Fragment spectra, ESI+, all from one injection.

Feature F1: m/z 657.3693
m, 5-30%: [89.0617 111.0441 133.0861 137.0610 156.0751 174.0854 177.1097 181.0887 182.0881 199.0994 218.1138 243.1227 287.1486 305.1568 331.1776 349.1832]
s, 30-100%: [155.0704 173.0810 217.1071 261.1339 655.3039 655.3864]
Likely formula C30H56O15 ([M+H]+, ion C30H57O15+). Elutes at 4.3 min.
Structure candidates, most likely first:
  C=COCCOCCOCCOCCOCCOCCOCCOCCOCCOCCOCCOC(=O)CCCCC(=O)O as [M+H]+ (13%)
  CC(C)(C)OC(=O)COCCOCCOCCOCCOCCOCCOCCOCCOCCOC(=O)CCCCC(=O)O as [M+H]+ (8%)
  O=C(O)CCCCC(=O)OCCOCCOCCOCCOCCOCCOCCOCCOCCOCCOCCOCCO as [M+H-H2O]+ (6%)
  CCCC(=O)OCCOCCOCCOCCOCCOCCOCCOCCOCCOCCOC(=O)CCCCC(=O)O as [M+H]+ (3%)
  not listed (70%)
Peak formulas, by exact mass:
  89.0617 = C4H9O2+
  111.0441 = C6H7O2+
  133.0861 = C6H13O3+
  137.0610 = C8H9O2+
  155.0704 = C8H11O3+
  173.0810 = C8H13O4+
  217.1071 = C10H17O5+
  243.1227 = C12H19O5+
  261.1339 = C12H21O6+
  287.1486 = C14H23O6+
  331.1776 = C16H27O7+

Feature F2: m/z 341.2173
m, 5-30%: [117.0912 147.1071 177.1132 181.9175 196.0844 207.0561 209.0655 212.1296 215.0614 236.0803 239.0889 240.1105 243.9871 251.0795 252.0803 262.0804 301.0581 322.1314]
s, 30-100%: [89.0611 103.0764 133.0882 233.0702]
Likely formula C15H32O8 ([M+H]+, ion C15H33O8+). Some main peaks are unassigned, so the spectrum may be mixed. Elutes at 4.3 min.

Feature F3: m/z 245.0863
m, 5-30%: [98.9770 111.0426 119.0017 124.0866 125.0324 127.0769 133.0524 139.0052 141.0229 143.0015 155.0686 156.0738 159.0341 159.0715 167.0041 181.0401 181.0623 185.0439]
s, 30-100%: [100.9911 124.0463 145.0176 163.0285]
Likely calcium adduct ion: CaC8H19N3OS+. Elutes at 4.0 min.

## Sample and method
Acquired on: maXis
Method: C18 reversed phase, positive mode, LC-MS/MS, maXis Impact
Run type: blank
Project: Swab background analysis of catchall buccal swabs
MassIVE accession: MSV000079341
